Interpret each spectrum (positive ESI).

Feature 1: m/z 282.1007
81.034:34% [C5H5O+]; 88.040:18% [C3H6NO2+]; 104.053:26% [C4H10NS+]; 128.082:18%; 132.066:13% [C5H10NO3+]; 133.032:55% [C5H9O2S+]; 150.059:15% [C5H12NO2S+]; 150.078:100%; 154.050:14% [C7H8NO3+]; 182.064:25% [C9H12NOS+]; 200.074:28% [C9H14NO2S+ (loss of CH6O4)]; 218.085:25% [C9H16NO3S+ (loss of CH2O2 + H2O)]; 246.079:89%; 264.089:41%
Result: Ion C10H20NO6S+, likely [M+H]+ of C10H19NO6S; structure open. (p = 0.76). Retention 0.4 min.
Possible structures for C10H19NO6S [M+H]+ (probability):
  CSCCC(NCC(=O)C(O)C(O)CO)C(=O)O (0.11)
  CSCCC(NC(=O)C(O)CC(O)CO)C(=O)O (in silico) (0.06)
  not listed (0.83)

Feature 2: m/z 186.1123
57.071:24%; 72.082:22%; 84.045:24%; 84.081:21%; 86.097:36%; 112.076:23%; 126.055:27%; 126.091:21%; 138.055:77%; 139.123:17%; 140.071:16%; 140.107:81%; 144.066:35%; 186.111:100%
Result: Neutral losses: C3H6 to 144.066, CH2O2 to 140.107, C2H4O2 to 126.091, C5H7NO3 to 57.071. Fragments with one fitting formula: 144.066 C6H10NO3+, 140.107 C8H14NO+, 140.071 C7H10NO2+, 126.091 C7H12NO+, 126.055 C6H8NO2+, 112.076 C6H10NO+, 86.097 C5H12N+, 84.081 C5H10N+, 84.045 C4H6NO+, 72.082 C4H10N+. Possible markers: 86.097 (leucine or isoleucine immonium), 84.081 (lysine or pipecolate immonium), 84.045 (glutamate or glutamine fragment). No formula scored well. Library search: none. Retention 0.5 min.

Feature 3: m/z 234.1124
56.050:13% [C3H6N+]; 74.061:100% [C3H8NO+]; 75.064:6%; 84.045:6% [C4H6NO+]; 84.081:5% [C5H10N+]; 86.097:45% [C5H12N+]; 101.071:6%; 132.081:22% [C9H10N+]; 132.102:27%; 144.081:10% [C10H10N+ (loss of C3H6O3)]; 187.116:5%; 187.144:22%; 215.140:6%; 234.111:27% [precursor]
Result: Ion formula probably C13H16NO3+. (p = 0.52). Retention 0.5 min.

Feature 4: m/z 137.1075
55.019:3%; 55.935:6%; 67.055:10% [C5H7+ (loss of C3H6N2)]; 69.034:5%; 81.071:5% [C6H9+ (loss of C2H4N2)]; 91.055:12% [C7H7+ (loss of CH6N2)]; 93.070:11% [C7H9+ (loss of CH4N2)]; 95.086:8% [C7H11+ (loss of CH2N2)]; 109.102:6%; 114.972:3%; 119.086:11%; 122.084:5% [C7H10N2+•]; 128.951:9%; 137.108:100% [precursor]
Result: Ion C8H13N2+, likely [M+H]+ of C8H12N2; structure open. (p = 0.74). Retention 2.7 min.

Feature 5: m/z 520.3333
86.097:7%; 89.060:100% [C4H9O2+ (*CCOCCO)]; 105.885:7%; 133.086:52% [C6H13O3+ (*CCOCCOCCO)]; 140.068:15%; 177.112:18% [C8H17O4+ (*CCOCCOCCOCCO)]; 233.894:8%; 281.331:8%; 316.069:8%; 406.738:9%; 452.744:7%; 484.709:8%
Result: [M+NH4]+ of C22H46O12, probably undecaethylene glycol, OCCOCCOCCOCCOCCOCCOCCOCCOCCOCCOCCO. Class: Organooxygen compounds. (p = 0.85). Retention 2.9 min.
Possible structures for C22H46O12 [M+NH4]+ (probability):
  undecaethylene glycol, OCCOCCOCCOCCOCCOCCOCCOCCOCCOCCOCCO (0.85)
  not listed (0.15)

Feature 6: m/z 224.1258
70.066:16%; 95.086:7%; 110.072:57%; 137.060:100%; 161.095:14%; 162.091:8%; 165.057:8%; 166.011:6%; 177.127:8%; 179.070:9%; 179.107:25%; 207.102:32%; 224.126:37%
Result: Ion formula C10H19NNaO3+; adduct and structure open. Another ion of the same compound would help confirm this. Retention 3.3 min.

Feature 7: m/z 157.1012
56.966:7%; 63.037:3%; 74.938:6%; 84.015:3%; 87.873:3%; 97.065:3%; 106.992:3%; 115.964:23%; 125.003:8%; 129.070:24% [C10H9+ (loss of C2H4)]; 133.974:8%; 141.070:6% [C11H9+ (loss of CH4)]; 142.078:44% [C11H10+•]; 157.101:100% [precursor]
Result: Ion formula C12H13+; adduct and structure open. A better scan would help confirm this. (p = 0.98). Retention 4.3 min.

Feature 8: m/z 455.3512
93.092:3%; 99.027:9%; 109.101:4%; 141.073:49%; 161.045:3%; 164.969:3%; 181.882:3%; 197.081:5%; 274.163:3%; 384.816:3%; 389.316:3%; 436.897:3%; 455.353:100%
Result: Ion formula probably C30H47O3+. A better scan would help confirm this. Retention 7.7 min.

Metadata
Organism or sample type: Rattus norvegicus
Instrument: Q Exactive
Material: feces
Treatment: prebiotic diet (GOS and polydextrose)
Latitude and longitude as deposited: 42.06 N, 87.67 W
Strain: Sprague Dawley
Time: time point 4
Sleep: ad libitum
Extract: methanol-water methanol-water (1:1)
Method: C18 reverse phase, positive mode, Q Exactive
Project: ONR Primary - Stool and Plasma
